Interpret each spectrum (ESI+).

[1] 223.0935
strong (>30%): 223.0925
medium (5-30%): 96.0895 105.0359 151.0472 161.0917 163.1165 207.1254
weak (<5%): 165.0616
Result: Tentative composition C10H16NaO4+. This ion alone may not settle the call. Retention time: 124 s.

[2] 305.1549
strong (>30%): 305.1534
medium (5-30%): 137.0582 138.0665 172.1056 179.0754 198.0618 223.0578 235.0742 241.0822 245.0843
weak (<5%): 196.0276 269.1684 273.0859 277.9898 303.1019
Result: Tentative composition C12H26NaO7+. This ion alone may not settle the call. Retention time: 124 s.

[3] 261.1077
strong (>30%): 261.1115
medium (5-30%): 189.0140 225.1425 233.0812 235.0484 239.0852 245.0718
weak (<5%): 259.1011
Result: Tentative composition C13H18NaO4+. This ion alone may not settle the call. Retention time: 124 s.

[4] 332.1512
strong (>30%): 137.0534 149.0590 [C9H9O2+ (piece *CCOC(=O)c1ccccc1)] 167.0699 [C9H11O3+ (piece *OCCOC(=O)c1ccccc1)]
medium (5-30%): 149.0208 150.0397 [C4H8NO5+] 185.0863 187.1173 202.9957 226.2080 235.0439 235.0747 [C16H11O2+] 253.0954 289.1028 295.1767 332.1501 [C18H22NO5+ (precursor)]
weak (<5%): 150.0616 170.0175 234.0273 314.0905
Result: [M+NH4]+ of C18H18O5, probably Diethylene glycol dibenzoate, O=C(OCCOCCOC(=O)c1ccccc1)c1ccccc1. A better scan would help confirm this. Estimated probability 0.72. Retention time: 126 s.
Chance of each structure for C18H18O5 [M+NH4]+: 72% Diethylene glycol dibenzoate, O=C(OCCOCCOC(=O)c1ccccc1)c1ccccc1; 28% something else

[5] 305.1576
strong (>30%): 137.0595 [C8H9O2+] 305.1575 [C12H26NaO7+ (precursor)]
medium (5-30%): 138.0589 151.0401 303.2236
weak (<5%): 105.0251 111.0786 158.0634 159.0450 181.0440 182.9724 193.0885 203.0417 219.9583 223.0880 239.1234 241.0847 263.8182 275.0831 278.0871 281.1453 282.0032
Result: [M+Na]+ of C12H26O7; best candidate, uncertain: Hexaethylene glycol, OCCOCCOCCOCCOCCOCCO. This ion alone may not settle the call. Estimated probability 0.58. Retention time: 126 s.

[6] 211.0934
strong (>30%): 149.0603 [C9H9O2+ (piece *CCOC(=O)c1ccccc1)]
medium (5-30%): 105.0344 [C7H5O+ benzoyl] 121.1028 [C9H13+] 123.0430 [C7H7O2+ (piece *OC(=O)c1ccccc1)] 143.9590 149.0081 149.0334 150.0616 193.0588 211.0928
Result: [M+H]+ of C11H14O4, probably 2-(2-Hydroxyethoxy)ethyl benzoate, O=C(OCCOCCO)c1ccccc1. Class: Benzene and substituted derivatives. Estimated probability 0.73. Retention time: 126 s.
Chance of each structure for C11H14O4 [M+H]+: 73% 2-(2-Hydroxyethoxy)ethyl benzoate, O=C(OCCOCCO)c1ccccc1; 27% something else

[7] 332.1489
strong (>30%): 149.0585 [C9H9O2+]
medium (5-30%): 105.0269 121.1054 137.0600 [C8H9O2+] 149.0161 167.0701 [C9H11O3+] 188.1125 198.0726 215.0504 290.1417 [C16H20NO4+] 316.1154 [C17H18NO5+] 330.1320 330.1664
weak (<5%): 148.9152 315.1074
Result: Tentative composition C18H22NO5+. Estimated probability 0.52. Retention time: 128 s.

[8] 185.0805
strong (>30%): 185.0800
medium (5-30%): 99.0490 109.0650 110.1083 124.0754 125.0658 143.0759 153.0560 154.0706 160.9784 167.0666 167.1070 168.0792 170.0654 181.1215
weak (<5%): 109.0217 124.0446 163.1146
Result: Composition C9H13O4+; not identified further. A better scan would help confirm this. Retention time: 130 s.

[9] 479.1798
strong (>30%): 185.0805 [C9H13O4+] 194.0574 197.0798 [C10H13O4+] 209.0812 [C11H13O4+] 227.0890 [C11H15O5+] 281.1011 [C14H17O6+] 299.1065
medium (5-30%): 133.0452 167.0669 182.0600 198.0842 210.0767 221.0702 228.0952 235.0978 [C13H15O4+] 251.0997 252.1215 263.0937 [C14H15O5+] 282.1138 311.1051 317.1195 [C14H21O8+] 329.1243 [C15H21O8+]
Result: [M+H]+ of C20H30O13; a weak lead is Kelampayoside A, COc1cc(OC2OC(COC3OCC(O)(CO)C3O)C(O)C(O)C2O)cc(OC)c1OC or something close to it. A better scan would help confirm this. Estimated probability 0.53. Retention time: 132 s.
Chance of each structure for C20H30O13 [M+H]+: 11% Kelampayoside A, COc1cc(OC2OC(COC3OCC(O)(CO)C3O)C(O)C(O)C2O)cc(OC)c1OC; 7% COc1cc(OC2OC(COC3OCC(O)C(O)C3O)C(O)C(O)C2O)cc(OC)c1OC; 82% something else

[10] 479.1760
strong (>30%): 185.0789 [C9H13O4+] 209.0801 [C11H13O4+] 227.0901 [C11H15O5+] 263.0874 281.0969 317.1325
medium (5-30%): 115.0406 [C5H7O3+] 170.0590 178.0647 181.0849 [C10H13O3+] 182.0515 194.0577 196.0662 197.0739 228.0953 233.0788 [C13H13O4+] 251.0952 258.9995 261.1056 282.1038 299.1126 [C14H19O7+] 337.0891
Result: [M+H]+ of C20H30O13; a weak lead is Kelampayoside A, COc1cc(OC2OC(COC3OCC(O)(CO)C3O)C(O)C(O)C2O)cc(OC)c1OC or something close to it. Estimated probability 0.57. Retention time: 133 s.
Chance of each structure for C20H30O13 [M+H]+: 14% Kelampayoside A, COc1cc(OC2OC(COC3OCC(O)(CO)C3O)C(O)C(O)C2O)cc(OC)c1OC; 8% COc1cc(OC2OC(COC3OCC(O)C(O)C3O)C(O)C(O)C2O)cc(OC)c1OC; 78% something else

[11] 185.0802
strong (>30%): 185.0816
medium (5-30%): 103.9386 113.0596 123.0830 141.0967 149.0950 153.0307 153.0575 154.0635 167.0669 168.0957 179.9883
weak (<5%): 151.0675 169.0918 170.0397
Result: Composition C9H13O4+; not identified further. A better scan would help confirm this. Retention time: 134 s.

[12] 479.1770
strong (>30%): 185.0810 [C9H13O4+] 197.0808 [C10H13O4+] 209.0777 227.0874 [C18H11+] 251.0911 [C13H15O5+] 281.0997 [C14H17O6+] 299.1120 [C14H19O7+]
medium (5-30%): 115.0388 [C5H7O3+] 133.0509 [C5H9O4+] 163.0432 167.0663 194.0536 195.0638 [C10H11O4+] 221.0760 223.0970 [C12H15O4+] 227.0553 [C10H11O6+] 228.0955 235.0946 [C13H15O4+] 263.0860 282.1008 311.1103 [C15H19O7+] 317.1274
Result: Likely Kelampayoside A, COc1cc(OC2OC(COC3OCC(O)(CO)C3O)C(O)C(O)C2O)cc(OC)c1OC or a close isomer (C20H30O13, [M+H]+). Class: Organooxygen compounds. Estimated probability 0.87. Retention time: 135 s.
Chance of each structure for C20H30O13 [M+H]+: 24% Kelampayoside A, COc1cc(OC2OC(COC3OCC(O)(CO)C3O)C(O)C(O)C2O)cc(OC)c1OC; 3% COc1cc(OC2OC(COC3OCC(O)C(O)C3O)C(O)C(O)C2O)cc(OC)c1OC; 73% something else

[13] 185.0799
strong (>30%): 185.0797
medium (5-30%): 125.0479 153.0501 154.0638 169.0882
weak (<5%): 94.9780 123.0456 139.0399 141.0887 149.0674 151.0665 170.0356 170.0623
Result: Tentative composition C9H13O4+. Possibly formed in the source. Retention time: 135 s.

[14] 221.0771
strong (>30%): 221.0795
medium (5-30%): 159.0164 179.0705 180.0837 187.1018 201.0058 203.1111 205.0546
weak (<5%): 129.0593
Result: Tentative composition C10H14NaO4+. This ion alone may not settle the call. Retention time: 135 s.

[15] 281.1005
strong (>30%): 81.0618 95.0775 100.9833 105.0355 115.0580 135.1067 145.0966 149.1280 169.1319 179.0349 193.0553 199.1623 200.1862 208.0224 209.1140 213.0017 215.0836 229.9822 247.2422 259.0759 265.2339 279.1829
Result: Composition C14H17O6+; not identified further. Possibly formed in the source. Some main peaks are unassigned, so the spectrum may be mixed. Retention time: 137 s.

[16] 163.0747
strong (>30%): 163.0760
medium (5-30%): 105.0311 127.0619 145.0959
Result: Composition C10H11O2+; not identified further. A better scan would help confirm this. Retention time: 139 s.

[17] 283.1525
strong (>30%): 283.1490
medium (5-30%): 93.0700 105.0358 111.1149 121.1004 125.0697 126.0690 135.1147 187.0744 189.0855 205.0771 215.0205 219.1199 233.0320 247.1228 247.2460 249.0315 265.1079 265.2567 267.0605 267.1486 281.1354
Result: Precursor loses C6H10O5 to 121.1004. By mass alone: 111.1149 C8H15+. No confident formula. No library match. Retention time: 140 s.

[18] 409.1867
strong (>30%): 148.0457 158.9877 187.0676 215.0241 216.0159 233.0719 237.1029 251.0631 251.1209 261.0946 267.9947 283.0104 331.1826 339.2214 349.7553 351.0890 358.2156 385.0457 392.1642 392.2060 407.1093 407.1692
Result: Tentative composition C19H30NaO8+. This ion alone may not settle the call. Retention time: 140 s.

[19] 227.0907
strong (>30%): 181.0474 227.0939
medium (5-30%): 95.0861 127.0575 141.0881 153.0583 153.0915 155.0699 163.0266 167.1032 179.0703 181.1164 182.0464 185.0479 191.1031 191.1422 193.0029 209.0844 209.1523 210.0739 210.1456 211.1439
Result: Tentative composition C11H15O5+. A better scan would help confirm this. Retention time: 142 s.

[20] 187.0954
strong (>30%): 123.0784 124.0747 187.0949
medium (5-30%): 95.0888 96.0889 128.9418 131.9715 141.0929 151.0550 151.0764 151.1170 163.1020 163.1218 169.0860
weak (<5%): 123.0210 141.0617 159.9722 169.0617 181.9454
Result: Tentative composition C9H15O4+. Retention time: 143 s.

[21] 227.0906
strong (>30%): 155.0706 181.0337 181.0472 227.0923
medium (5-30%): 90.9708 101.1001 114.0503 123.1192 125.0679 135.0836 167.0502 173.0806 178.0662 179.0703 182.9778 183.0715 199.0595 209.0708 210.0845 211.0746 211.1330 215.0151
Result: Tentative composition C11H15O5+. A better scan would help confirm this. Some main peaks are unassigned, so the spectrum may be mixed. Retention time: 143 s.

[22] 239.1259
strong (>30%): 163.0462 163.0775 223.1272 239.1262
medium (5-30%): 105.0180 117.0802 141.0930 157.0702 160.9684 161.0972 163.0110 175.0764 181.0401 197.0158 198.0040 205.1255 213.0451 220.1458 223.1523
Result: Composition C13H19O4+; not identified further. A better scan would help confirm this. Some main peaks are unassigned, so the spectrum may be mixed. Retention time: 143 s.

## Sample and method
Source given for the study: environmental samples
Mass spectrometer: maXis
Study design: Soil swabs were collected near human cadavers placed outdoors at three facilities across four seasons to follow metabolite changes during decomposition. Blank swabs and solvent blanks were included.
Setting: semi-arid steppe facility
Method: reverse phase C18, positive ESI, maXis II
Treatment: cadaver decomposition
Material: soil swab near human cadaver
Title: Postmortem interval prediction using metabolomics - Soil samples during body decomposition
